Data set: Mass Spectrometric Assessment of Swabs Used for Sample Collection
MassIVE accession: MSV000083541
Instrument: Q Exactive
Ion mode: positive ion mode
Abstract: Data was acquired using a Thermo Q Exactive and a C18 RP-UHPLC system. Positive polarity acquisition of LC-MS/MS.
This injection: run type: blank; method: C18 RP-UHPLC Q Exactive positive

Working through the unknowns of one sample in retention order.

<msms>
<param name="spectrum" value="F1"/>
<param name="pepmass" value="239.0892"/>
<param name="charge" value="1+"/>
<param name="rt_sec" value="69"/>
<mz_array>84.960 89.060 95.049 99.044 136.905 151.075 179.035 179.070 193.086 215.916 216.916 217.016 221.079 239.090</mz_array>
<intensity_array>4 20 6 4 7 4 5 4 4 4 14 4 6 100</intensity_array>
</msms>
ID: Ion formula probably C10H16NaO5+. This scan alone may not settle the call.

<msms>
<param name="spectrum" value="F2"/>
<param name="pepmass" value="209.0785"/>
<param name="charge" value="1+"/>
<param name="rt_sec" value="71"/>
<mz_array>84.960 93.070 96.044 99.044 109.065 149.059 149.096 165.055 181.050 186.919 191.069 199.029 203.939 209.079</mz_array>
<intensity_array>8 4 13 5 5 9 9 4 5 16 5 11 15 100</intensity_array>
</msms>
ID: Ion formula probably C9H14NaO4+. This scan alone may not settle the call.

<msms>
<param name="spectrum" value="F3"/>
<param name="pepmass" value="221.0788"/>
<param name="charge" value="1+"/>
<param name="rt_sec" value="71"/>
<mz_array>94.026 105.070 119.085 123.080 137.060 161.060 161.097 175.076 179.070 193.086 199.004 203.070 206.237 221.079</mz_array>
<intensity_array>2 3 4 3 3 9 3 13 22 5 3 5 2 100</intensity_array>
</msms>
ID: By mass alone: 119.085 C9H11+, 105.070 C8H9+.

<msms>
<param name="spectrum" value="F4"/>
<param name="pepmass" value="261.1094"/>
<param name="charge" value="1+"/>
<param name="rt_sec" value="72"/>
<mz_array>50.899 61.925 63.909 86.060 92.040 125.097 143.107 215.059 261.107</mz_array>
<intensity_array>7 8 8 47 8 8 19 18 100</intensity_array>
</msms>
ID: By mass alone: 143.107 C8H15O2+, 125.097 C8H13O+, 86.060 C4H8NO+.

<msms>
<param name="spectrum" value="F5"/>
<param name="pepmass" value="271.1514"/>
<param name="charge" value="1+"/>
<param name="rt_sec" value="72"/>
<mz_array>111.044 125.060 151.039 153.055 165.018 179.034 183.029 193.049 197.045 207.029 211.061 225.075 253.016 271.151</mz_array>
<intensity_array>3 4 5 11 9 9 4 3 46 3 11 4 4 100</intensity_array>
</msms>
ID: Not annotated.

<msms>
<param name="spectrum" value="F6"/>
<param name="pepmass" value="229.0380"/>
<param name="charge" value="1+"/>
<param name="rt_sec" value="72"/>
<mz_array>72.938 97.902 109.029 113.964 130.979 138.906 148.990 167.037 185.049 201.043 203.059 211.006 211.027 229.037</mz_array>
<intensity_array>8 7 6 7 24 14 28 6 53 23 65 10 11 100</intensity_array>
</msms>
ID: Reads as metal adduct ion.

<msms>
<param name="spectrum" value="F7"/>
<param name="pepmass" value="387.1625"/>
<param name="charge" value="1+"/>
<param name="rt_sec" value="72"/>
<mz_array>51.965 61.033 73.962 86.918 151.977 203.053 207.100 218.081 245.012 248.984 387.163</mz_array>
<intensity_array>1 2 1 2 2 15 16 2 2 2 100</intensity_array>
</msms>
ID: Ion formula probably C16H28NaO9+. This scan alone may not settle the call.
Peaks:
m/z 203.053 C6H12NaO6+
m/z 207.100 C10H16NaO3+
m/z 387.163 C16H28NaO9+ (precursor)

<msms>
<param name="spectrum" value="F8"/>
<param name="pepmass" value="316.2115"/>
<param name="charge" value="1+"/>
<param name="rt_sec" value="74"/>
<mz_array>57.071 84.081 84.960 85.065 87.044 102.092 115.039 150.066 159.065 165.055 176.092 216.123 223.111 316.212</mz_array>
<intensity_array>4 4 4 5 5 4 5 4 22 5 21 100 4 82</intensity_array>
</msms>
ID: Tentatively COC(=O)CCC(=O)OCCN1C(C)(C)CC(O)CC1(C)C (C16H29NO5, [M+H]+).
Candidates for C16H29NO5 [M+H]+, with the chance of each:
COC(=O)CCC(=O)OCCN1C(C)(C)CC(O)CC1(C)C, p=64%
C=C(CC(=O)OC)OOCCN1C(C)(C)CC(O)CC1(C)C, p=6%
COC(=O)CCC(=O)OCCN1C(C)(C)CCC(O)C1(C)C, p=3%
something else, p=27%
Peaks:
m/z 57.071 C4H9+
m/z 85.065 C5H9O+
m/z 87.044 C4H7O2+
m/z 115.039 C5H7O3+
m/z 159.065 C7H11O4+
m/z 165.055 C9H9O3+
m/z 176.092 C7H14NO4+
m/z 216.123 C10H18NO4+
m/z 316.212 C16H30NO5+ (precursor)
